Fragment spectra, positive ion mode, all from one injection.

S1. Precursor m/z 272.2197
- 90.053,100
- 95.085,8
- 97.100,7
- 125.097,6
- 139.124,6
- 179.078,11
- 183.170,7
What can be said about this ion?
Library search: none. Formula: undetermined. By mass alone: 97.100 C7H13+, 95.085 C7H11+. It comes off at 341 s.

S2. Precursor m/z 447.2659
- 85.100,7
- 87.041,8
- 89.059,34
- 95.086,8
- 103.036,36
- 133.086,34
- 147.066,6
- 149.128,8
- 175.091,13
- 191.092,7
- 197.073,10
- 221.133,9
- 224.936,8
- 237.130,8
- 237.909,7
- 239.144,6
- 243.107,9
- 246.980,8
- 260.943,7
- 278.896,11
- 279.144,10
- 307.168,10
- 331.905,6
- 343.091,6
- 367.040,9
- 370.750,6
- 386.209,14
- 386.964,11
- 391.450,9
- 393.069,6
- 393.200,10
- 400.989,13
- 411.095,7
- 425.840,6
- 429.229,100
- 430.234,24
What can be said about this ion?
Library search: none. Formula: undetermined. By mass alone: 149.128 C6H17N2O2+, 95.086 C7H11+, 89.059 C4H9O2+, 85.100 C6H13+. It comes off at 157 s.

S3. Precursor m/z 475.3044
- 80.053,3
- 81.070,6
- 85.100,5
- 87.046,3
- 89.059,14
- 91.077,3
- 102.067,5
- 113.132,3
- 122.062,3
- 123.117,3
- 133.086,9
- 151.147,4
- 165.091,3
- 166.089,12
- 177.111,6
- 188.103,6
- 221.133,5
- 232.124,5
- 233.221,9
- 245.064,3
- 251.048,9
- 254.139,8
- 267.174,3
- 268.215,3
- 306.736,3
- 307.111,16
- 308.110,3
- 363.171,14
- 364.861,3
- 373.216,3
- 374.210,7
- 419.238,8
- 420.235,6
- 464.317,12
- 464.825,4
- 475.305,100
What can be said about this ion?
Tentative composition C28H43O6+. A better scan would help confirm this. It comes off at 403 s.

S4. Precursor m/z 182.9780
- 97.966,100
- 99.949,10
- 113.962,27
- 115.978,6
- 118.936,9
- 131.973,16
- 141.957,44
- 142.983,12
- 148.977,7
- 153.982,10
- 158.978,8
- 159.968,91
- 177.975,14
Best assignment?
Likely inorganic or metal-containing ion. Estimated probability 0.80. It comes off at 49 s.

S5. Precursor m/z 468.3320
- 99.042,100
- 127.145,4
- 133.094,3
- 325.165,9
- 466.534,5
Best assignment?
Tentative composition C26H46NO6+. Much of the strong signal is not assigned to this ion. It comes off at 436 s.

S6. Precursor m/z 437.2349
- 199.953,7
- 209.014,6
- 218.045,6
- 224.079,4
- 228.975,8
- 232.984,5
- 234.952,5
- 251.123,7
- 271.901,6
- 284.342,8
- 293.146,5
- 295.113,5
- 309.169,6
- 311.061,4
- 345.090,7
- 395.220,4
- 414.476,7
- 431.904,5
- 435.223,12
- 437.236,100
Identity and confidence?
The ion is C18H38NaO10+. Another ion of the same compound would help confirm this. It comes off at 153 s.

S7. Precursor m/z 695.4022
- 89.058,6
- 99.113,5
- 117.072,9
- 119.087,7
- 133.086,8 C6H13O3+
- 177.162,5
- 199.149,4
- 228.183,4
- 229.196,6 C17H25+
- 269.208,6 C14H30NaO3+
- 269.245,9
- 276.242,7
- 289.016,5 C8H10NaO10+
- 309.186,6 C21H25O2+
- 331.299,5 C23H39O+
- 376.305,5
- 448.004,6
- 451.257,6
- 455.321,7 C22H47O9+
- 515.343,9 C24H51O11+
- 516.352,5
- 573.354,5
- 575.028,7
- 575.352,11 C31H52NaO8+
- 581.277,4
- 633.394,22 C34H58NaO9+ (CH2O3 lost)
- 635.302,6
- 635.382,48 C35H55O10+ (H5NaO2 lost)
- 636.391,6
- 637.394,5
- 667.073,6
- 689.040,4
- 691.471,8
- 692.494,21
- 693.413,31
- 695.398,100 precursor
What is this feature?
Tentative composition C35H60NaO12+. A better scan would help confirm this. Estimated probability 0.76. It comes off at 421 s.

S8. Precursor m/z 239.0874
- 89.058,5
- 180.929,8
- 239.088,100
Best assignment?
Tentative composition C10H16NaO5+. Another ion of the same compound would help confirm this. It comes off at 162 s.

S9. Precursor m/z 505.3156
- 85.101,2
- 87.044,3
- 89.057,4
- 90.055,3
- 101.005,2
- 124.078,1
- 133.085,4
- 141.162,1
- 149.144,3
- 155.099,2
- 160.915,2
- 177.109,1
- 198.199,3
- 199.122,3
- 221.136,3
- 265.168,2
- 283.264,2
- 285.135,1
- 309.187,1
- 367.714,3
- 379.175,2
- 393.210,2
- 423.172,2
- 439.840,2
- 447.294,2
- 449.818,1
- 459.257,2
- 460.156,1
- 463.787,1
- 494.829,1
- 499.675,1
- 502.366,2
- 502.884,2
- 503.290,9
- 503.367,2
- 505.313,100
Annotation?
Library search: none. Formula: undetermined. By mass alone: 90.055 C3H8NO2+, 87.044 C4H7O2+, 85.101 C6H13+. It comes off at 420 s.

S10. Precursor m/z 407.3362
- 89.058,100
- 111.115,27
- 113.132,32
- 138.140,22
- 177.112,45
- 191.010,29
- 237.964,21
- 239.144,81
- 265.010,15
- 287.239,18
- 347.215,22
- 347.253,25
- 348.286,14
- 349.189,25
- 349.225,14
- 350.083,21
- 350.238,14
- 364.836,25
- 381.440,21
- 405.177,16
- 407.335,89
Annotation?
Tentative composition C22H47O6+. Much of the strong signal is not assigned to this ion. It comes off at 396 s.

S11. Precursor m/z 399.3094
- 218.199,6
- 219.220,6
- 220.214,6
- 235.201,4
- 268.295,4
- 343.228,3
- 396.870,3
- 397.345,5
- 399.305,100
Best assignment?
Tentative composition C21H44NaO5+. Another ion of the same compound would help confirm this. It comes off at 402 s.

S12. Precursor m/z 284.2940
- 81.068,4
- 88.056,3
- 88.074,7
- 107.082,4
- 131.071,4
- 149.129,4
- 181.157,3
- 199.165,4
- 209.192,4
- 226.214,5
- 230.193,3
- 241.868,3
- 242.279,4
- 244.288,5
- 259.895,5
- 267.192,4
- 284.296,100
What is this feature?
Tentative composition C18H38NO+. It comes off at 445 s.

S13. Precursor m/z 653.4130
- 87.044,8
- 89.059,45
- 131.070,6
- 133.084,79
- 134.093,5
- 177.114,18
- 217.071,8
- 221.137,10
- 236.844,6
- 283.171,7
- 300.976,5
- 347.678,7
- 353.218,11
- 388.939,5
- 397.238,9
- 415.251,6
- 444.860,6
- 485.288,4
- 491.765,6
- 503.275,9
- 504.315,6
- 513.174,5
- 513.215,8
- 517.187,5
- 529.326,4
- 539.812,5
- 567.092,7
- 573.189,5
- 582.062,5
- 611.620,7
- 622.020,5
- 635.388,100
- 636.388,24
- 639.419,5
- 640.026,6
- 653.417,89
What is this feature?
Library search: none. Formula: undetermined. By mass alone: 89.059 C4H9O2+, 87.044 C4H7O2+. It comes off at 179 s.

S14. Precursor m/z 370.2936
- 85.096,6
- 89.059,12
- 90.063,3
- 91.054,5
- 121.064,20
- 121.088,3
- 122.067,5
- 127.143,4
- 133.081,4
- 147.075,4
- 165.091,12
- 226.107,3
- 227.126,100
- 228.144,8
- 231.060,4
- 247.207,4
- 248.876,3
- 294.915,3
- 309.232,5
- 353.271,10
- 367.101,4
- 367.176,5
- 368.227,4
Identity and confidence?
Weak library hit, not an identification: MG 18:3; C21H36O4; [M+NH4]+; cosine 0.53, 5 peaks. Candidate ion formulas, none certain: C21H40NO4+, score 0.63. Top candidate: [M+NH4]+ of C21H36O4. If C21H40NO4+: fragments: 227.126 C12H19O4+, 165.091 C10H13O2+, 121.064 C8H9O+, 91.054 C7H7+. It comes off at 386 s.

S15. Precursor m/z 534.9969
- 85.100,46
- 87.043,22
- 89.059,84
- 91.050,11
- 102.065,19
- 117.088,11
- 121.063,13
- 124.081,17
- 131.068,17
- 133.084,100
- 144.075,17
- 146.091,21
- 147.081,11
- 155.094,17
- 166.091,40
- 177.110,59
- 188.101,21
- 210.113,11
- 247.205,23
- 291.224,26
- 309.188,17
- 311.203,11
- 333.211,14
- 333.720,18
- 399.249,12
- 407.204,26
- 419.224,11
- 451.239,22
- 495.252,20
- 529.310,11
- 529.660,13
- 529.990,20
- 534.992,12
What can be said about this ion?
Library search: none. Formula: undetermined. By mass alone: 146.091 C5H12N3O2+, 89.059 C4H9O2+, 87.043 C4H7O2+, 85.100 C6H13+. It comes off at 369 s.

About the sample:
Organism or sample type: Homo sapiens
Acquired on: maXis impact HD
Study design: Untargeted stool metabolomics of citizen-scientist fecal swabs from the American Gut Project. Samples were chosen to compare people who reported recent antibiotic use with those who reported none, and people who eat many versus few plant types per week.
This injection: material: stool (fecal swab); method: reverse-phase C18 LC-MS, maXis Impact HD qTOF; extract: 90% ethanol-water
Title: American Gut Phase 1 - Metabolomics
Repository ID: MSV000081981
